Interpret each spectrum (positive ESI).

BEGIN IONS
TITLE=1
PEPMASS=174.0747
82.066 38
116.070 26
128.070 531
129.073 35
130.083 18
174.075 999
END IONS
Neutral losses: CH2O2 to 128.070. Tentative formulas, best first: C7H12NO4+, score 0.87. The first would be C7H11NO4 as [M+H]+. Assuming C7H12NO4+: main product ions: 128.070 C6H10NO2+, 116.070 C5H10NO2+. tR 20 s.

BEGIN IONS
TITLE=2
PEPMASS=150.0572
85.033 21
86.996 14
87.027 14
93.943 17
102.055 48 C4H8NO2+ (loss of CH4S)
104.051 337 C4H10NS+ (loss of CH2O2)
109.075 14
113.060 17
131.008 14
132.082 14
133.031 425 C5H9O2S+ (loss of NH3)
134.034 26
135.029 89
148.114 14
150.058 999 C5H12NO2S+ precursor
END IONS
Likely Methionine, CSCCC(N)C(=O)O (C5H11NO2S, [M+H]+). Class: Carboxylic acids and derivatives. This scan alone may not settle the call. tR 22 s.
Candidates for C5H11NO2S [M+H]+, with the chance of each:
  Methionine, CSCCC(N)C(=O)O, p=0.82
  none of these, p=0.18

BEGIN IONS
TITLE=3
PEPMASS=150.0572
76.065 17
85.049 16
86.993 17
102.054 69 C4H8NO2+ (loss of CH4S)
104.030 34
104.052 509 C4H10NS+ (loss of CH2O2)
111.046 25
114.066 28
121.005 17
123.067 19
133.031 383 C5H9O2S+ (loss of NH3)
135.028 58
138.063 23
146.028 52
150.058 999 C5H12NO2S+ precursor
END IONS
Likely Methionine, CSCCC(N)C(=O)O (C5H11NO2S, [M+H]+). This scan alone may not settle the call. tR 23 s.
Candidates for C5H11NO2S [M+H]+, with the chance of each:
  Methionine, CSCCC(N)C(=O)O, p=0.81
  none of these, p=0.19

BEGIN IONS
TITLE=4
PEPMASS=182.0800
97.966 78
98.974 112
113.965 87
119.049 113 C8H7O+ (loss of CH5NO2)
119.071 58
123.044 254 C7H7O2+ (loss of C2H5NO)
136.008 43
136.075 975 C8H10NO+ (loss of CH2O2)
137.076 87
138.009 37
138.053 41 C7H8NO2+ (loss of C2H4O)
141.958 104
147.043 124 C9H7O2+ (loss of H2O + NH3)
148.050 44
159.966 188
164.060 44
165.054 637 C9H9O3+ (loss of NH3)
182.079 999 C9H12NO3+ precursor
END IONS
[M+H]+ of C9H11NO3; best candidate, uncertain: Tyrosine, NC(Cc1ccc(O)cc1)C(=O)O. tR 23 s.
Candidates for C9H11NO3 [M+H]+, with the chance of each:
  Tyrosine, NC(Cc1ccc(O)cc1)C(=O)O, p=0.64
  none of these, p=0.36

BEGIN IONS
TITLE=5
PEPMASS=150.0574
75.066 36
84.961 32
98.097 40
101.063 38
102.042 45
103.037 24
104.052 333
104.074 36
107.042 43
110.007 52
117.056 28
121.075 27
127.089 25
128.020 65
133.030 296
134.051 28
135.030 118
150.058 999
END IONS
Ion formula C5H12NO2S+; adduct and structure open. This scan alone may not settle the call. tR 24 s.

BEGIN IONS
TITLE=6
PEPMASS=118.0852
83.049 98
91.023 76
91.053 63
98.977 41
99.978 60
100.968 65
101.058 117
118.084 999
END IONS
Ion formula C5H12NO2+; adduct and structure open. This scan alone may not settle the call. tR 24 s.

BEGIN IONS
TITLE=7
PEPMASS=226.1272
85.029 279
91.038 81 C3H7O3+
97.028 76 C5H5O2+
127.041 83
136.078 61
140.001 104
145.048 274 C6H9O4+ (loss of C2H11NO2)
153.042 53
163.060 999 C6H11O5+ (loss of C2H9NO)
166.097 53
176.031 96
180.084 117
182.065 64 C5H12NO6+ (loss of C3H8)
197.027 56
208.044 51
209.055 69
209.101 121 C8H17O6+ (loss of NH3)
226.125 192 C8H20NO6+ precursor
END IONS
Ion C8H20NO6+, likely [M+NH4]+ of C8H16O6; structure open. This scan alone may not settle the call. tR 24 s.
Candidates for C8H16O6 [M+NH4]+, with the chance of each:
  Eleutheroside C, CCOC1OC(CO)C(O)C(O)C1O, p=0.31
  Ethyl alpha-fructofuranoside, CCOC1(CO)OC(CO)C(O)C1O, p=0.03
  none of these, p=0.66

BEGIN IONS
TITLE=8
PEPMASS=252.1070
83.050 54
115.048 55
127.058 45
134.046 52 C5H4N5+
136.061 999 C5H6N5+
137.063 155
138.057 58
144.982 89
145.007 58
169.878 47
176.040 45
191.021 47
209.898 45
227.946 45
233.124 59
234.111 65
236.087 48
252.109 342 C10H14N5O3+ precursor
END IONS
Ion C10H14N5O3+, likely [M+H]+ of C10H13N5O3; structure open. This scan alone may not settle the call. tR 25 s.
Candidates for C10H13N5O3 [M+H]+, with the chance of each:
  cordycepin, Nc1ncnc2c1ncn2C1OC(CO)CC1O, p=0.23
  5'-deoxyadenosine, CC1OC(n2cnc3c(N)ncnc32)C(O)C1O, p=0.05
  Deoxyadenosine, Nc1ncnc2c1ncn2C1CC(O)C(CO)O1, p=0.04
  Oxetanocin A, Nc1ncnc2c1ncn2C1OC(CO)C1CO, p=0.04
  Nc1ncnc2c1ncn2C1OCC(CO)C1O, p=0.03
  none of these, p=0.61

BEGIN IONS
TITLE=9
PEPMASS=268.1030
86.096 83
130.087 90
131.023 58
132.103 178
136.061 999 C5H6N5+
137.045 671 C5H5N4O+
138.043 86
158.979 64
179.087 59
197.050 82
206.116 52
215.036 52
221.051 50
225.086 49
226.979 74
238.081 49
250.084 50
268.105 408 C10H14N5O4+ precursor
END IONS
[M+H]+ of C10H13N5O4; a weak lead is Adenosine, Nc1ncnc2c1ncn2C1OC(CO)C(O)C1O or something close to it. tR 25 s.
Candidates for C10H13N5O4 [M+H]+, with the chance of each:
  Adenosine, Nc1ncnc2c1ncn2C1OC(CO)C(O)C1O, p=0.26
  2-(6-aminopurin-9-yl)-5-methoxyoxolane-3,4-diol, COC1OC(n2cnc3c(N)ncnc32)C(O)C1O, p=0.05
  2-(hydroxymethyl)-5-(2-imino-1H-purin-9-yl)oxolane-3,4-diol, N=c1nc2c(c[nH]1)ncn2C1OC(CO)C(O)C1O, p=0.04
  2-(6-aminopurin-9-yl)oxane-3,4,5-triol, Nc1ncnc2c1ncn2C1OCC(O)C(O)C1O, p=0.03
  none of these, p=0.62

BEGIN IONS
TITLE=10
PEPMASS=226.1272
85.029 393 C4H5O2+
91.038 155 C3H7O3+
97.967 92
98.976 118
112.051 289
124.027 113
127.036 152
137.043 134 C4H9O5+ (loss of C4H11NO)
139.999 168
145.047 354
150.967 131
156.033 105
158.014 191
163.037 142
163.060 999 C6H11O5+ (loss of C2H9NO)
168.036 94
183.992 107
226.127 157 C8H20NO6+ precursor
END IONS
Tentative composition C8H20NO6+. tR 25 s.
Candidates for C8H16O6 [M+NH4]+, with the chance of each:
  Eleutheroside C, CCOC1OC(CO)C(O)C(O)C1O, p=0.48
  none of these, p=0.52

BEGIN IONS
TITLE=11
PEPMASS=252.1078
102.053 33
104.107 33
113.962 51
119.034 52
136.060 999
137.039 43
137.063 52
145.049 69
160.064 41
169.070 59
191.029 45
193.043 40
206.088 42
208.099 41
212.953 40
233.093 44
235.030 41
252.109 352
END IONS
Tentative composition C10H14N5O3+. tR 26 s.

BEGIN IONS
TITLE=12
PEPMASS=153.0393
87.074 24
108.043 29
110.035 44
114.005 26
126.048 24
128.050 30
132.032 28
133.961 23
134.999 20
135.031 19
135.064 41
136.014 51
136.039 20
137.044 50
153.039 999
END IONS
Ion formula C5H5N4O2+; adduct and structure open. This scan alone may not settle the call. tR 26 s.

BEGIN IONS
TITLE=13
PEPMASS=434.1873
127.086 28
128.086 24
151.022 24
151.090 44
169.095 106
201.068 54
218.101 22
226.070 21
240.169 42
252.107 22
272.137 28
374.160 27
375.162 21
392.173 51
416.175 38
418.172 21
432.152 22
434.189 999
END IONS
Neutral losses: H2O to 416.175. Fragments with one fitting formula: 127.086 C6H11N2O+. tR 26 s.

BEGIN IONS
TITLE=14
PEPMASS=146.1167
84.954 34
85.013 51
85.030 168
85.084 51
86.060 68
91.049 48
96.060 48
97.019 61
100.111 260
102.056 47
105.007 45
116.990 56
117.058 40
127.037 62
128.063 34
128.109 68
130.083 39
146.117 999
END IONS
Ion formula C7H16NO2+; adduct and structure open. tR 26 s.

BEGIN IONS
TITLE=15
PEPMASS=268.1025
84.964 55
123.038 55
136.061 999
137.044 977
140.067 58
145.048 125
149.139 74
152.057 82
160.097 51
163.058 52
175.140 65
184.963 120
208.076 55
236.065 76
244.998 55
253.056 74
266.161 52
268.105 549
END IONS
Neutral losses: C5H8O4 to 136.061. tR 26 s.

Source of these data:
Organism: Mus musculus
Acquired on: maXis
Preparation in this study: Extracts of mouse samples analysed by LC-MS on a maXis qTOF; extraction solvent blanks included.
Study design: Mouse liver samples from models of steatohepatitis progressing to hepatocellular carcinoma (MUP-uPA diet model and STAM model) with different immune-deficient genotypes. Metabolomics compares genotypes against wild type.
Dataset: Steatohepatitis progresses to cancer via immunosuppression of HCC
Tags: HCC, NAFLD, NASH
Repository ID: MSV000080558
